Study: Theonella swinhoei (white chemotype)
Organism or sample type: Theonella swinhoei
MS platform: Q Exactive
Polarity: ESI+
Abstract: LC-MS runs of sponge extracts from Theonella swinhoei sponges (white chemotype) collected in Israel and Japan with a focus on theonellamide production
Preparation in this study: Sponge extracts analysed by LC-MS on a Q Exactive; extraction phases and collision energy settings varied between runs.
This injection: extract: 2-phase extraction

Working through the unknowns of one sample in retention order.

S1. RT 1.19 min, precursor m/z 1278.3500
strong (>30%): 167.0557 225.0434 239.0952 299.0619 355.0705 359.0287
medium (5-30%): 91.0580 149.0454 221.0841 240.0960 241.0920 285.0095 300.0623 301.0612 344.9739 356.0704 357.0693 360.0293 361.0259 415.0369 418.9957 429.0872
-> Reads as siloxane background ion. Estimated probability 0.95.

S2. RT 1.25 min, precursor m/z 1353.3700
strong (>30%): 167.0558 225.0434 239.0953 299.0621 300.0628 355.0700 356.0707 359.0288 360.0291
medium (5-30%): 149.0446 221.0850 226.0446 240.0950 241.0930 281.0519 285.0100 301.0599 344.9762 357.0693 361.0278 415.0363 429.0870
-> Reads as siloxane background ion. Estimated probability 0.95.

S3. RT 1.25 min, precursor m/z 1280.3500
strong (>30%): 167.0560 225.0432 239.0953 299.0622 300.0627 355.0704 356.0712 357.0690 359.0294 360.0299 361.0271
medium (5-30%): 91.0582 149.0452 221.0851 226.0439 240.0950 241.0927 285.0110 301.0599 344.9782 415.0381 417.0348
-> Reads as siloxane background ion. Estimated probability 0.95.

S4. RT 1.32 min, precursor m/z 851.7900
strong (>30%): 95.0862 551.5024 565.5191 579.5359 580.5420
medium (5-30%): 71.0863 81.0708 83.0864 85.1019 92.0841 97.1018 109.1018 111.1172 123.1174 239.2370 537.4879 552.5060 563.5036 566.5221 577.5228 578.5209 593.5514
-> Low-mass fragments fit 111.1172 C8H15+, 109.1018 C8H13+, 97.1018 C7H13+, 95.0862 C7H11+, 85.1019 C6H13+, 83.0864 C6H11+, 81.0708 C6H9+, 71.0863 C5H11+.

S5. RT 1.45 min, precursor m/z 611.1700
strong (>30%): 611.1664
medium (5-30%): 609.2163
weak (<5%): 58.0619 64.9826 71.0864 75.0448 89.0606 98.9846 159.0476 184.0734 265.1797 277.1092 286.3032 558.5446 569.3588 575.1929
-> Low-mass fragments fit 89.0606 C4H9O2+, 75.0448 C3H7O2+, 71.0864 C5H11+.

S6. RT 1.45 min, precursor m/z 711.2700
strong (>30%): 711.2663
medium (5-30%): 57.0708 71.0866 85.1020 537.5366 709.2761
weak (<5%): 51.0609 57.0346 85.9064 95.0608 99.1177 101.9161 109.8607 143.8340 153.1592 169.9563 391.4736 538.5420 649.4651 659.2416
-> Low-mass fragments fit 99.1177 C7H15+, 95.0608 C5H7N2+, 85.1020 C6H13+, 57.0708 C4H9+.

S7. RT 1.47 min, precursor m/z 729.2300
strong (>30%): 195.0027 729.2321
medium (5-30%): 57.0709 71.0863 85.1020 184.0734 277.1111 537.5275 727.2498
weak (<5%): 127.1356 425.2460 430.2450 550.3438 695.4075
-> Low-mass fragments fit 85.1020 C6H13+, 71.0863 C5H11+.

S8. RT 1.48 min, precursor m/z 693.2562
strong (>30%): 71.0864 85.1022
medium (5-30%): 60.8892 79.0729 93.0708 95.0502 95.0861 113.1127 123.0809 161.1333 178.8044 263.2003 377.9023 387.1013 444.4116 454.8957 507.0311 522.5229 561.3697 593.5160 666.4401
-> Low-mass fragments fit 161.1333 C12H17+, 123.0809 C8H11O+, 95.0861 C7H11+, 95.0502 C6H7O+, 93.0708 C7H9+, 85.1022 C6H13+, 71.0864 C5H11+.

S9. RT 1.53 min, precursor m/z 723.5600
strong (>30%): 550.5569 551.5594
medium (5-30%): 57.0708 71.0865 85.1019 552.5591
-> Low-mass fragments fit 85.1019 C6H13+, 71.0865 C5H11+, 57.0708 C4H9+.

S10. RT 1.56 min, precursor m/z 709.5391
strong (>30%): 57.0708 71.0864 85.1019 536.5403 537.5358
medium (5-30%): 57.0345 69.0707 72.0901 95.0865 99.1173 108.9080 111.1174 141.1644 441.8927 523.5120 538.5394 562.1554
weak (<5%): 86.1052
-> Fragments: 111.1174 C8H15+, 95.0865 C7H11+, 85.1019 C6H13+, 71.0864 C5H11+, 57.0708 C4H9+, 57.0345 C3H5O+. Best ion formula, uncertain: C38H78O9P+. Estimated probability 0.52.

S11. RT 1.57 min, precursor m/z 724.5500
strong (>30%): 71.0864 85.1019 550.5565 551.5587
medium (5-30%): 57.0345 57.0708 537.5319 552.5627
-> Low-mass fragments fit 85.1019 C6H13+, 71.0864 C5H11+.

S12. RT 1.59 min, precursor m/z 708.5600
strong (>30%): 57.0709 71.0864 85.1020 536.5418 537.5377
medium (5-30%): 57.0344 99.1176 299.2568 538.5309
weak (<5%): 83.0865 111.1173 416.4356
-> Best ion formula, uncertain: C42H78NO5S+. Estimated probability 0.51.

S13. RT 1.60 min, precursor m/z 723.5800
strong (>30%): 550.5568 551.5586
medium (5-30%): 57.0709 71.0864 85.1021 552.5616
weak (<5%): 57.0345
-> Tentative formulas, best first: C42H80N2O5P+ (79% of fragment height). Low-mass fragments fit 85.1021 C6H13+, 71.0864 C5H11+.

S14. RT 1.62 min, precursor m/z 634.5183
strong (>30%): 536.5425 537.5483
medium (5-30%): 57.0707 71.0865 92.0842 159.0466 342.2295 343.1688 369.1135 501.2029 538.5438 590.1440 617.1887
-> Best ion formula, uncertain: C35H73NO6P+. Estimated probability 0.64.

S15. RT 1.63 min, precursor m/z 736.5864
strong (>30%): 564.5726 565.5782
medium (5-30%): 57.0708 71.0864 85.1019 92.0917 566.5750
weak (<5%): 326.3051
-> Low-mass fragments fit 85.1019 C6H13+, 71.0864 C5H11+, 57.0708 C4H9+.
